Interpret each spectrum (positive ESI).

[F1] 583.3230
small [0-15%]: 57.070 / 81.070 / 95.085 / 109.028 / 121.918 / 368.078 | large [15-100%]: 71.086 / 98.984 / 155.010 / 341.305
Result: Probably LPI 18:0, C27H53O12P, as [M+H-H2O]+. Confidence 0.80. Observed at 7.5 min.
Annotated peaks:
- 57.070 = C4H9+
- 71.086 = C5H11+
- 81.070 = C6H9+
- 95.085 = C7H11+
- 98.984 = H4O4P+
- 109.028 = C6H5O2+
- 155.010 = C3H8O5P+
- 341.305 = C21H41O3+

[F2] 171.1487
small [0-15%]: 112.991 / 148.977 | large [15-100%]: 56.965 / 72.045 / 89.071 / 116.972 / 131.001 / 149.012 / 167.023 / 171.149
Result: Composition C9H19N2O+; not identified further. Much of the strong signal is not assigned to this ion. Observed at 7.4 min.

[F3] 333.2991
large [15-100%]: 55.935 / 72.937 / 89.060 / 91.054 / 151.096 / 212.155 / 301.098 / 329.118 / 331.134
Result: Ion formula probably C19H41O4+. Confidence 0.72. Observed at 7.5 min.
Annotated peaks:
- 91.054 = C7H7+
- 151.096 = C6H15O4+
Candidates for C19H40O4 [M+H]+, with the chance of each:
- 2-[2-(2-tridecoxyethoxy)ethoxy]ethanol, CCCCCCCCCCCCCOCCOCCOCCO: 0.30
- 2-[2-(2-tridecan-2-yloxyethoxy)ethoxy]ethanol, CCCCCCCCCCCC(C)OCCOCCOCCO: 0.07
- 2-[2-[2-(11-methyldodecoxy)ethoxy]ethoxy]ethanol, CC(C)CCCCCCCCCCOCCOCCOCCO: 0.04
- none of these: 0.59

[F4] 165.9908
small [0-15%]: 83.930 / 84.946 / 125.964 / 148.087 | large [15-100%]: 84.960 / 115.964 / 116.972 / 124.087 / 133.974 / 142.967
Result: Reads as inorganic or metal-containing ion. Confidence 0.80. Observed at 7.4 min.

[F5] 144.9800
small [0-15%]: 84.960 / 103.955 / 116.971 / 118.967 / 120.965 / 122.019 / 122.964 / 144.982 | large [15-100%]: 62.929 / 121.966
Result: Reads as inorganic or metal-containing ion. Confidence 0.80. Observed at 7.5 min.

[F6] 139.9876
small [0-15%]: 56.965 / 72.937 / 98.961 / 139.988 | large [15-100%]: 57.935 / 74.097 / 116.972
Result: Reads as inorganic or metal-containing ion. A better scan would help confirm this. Confidence 0.78. Observed at 7.5 min.

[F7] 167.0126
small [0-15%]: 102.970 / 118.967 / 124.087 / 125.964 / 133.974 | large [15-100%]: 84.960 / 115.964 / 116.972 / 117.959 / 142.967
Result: Reads as inorganic or metal-containing ion. Confidence 0.80. Observed at 7.5 min.

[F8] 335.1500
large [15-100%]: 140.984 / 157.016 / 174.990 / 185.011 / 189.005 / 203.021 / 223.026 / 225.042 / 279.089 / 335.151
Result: Probably not a sample metabolite as such: nickel adduct ion, NiC16H27N3O+. Confidence 0.84. Observed at 7.5 min.

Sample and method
Species: Mus musculus
Instrument: Q Exactive
Preparation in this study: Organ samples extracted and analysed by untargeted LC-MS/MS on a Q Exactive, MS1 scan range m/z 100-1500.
Sex: female
Material: liver
Study: ABX 3D Mouse Plates 22-28
Keywords: 3DMouse
Repository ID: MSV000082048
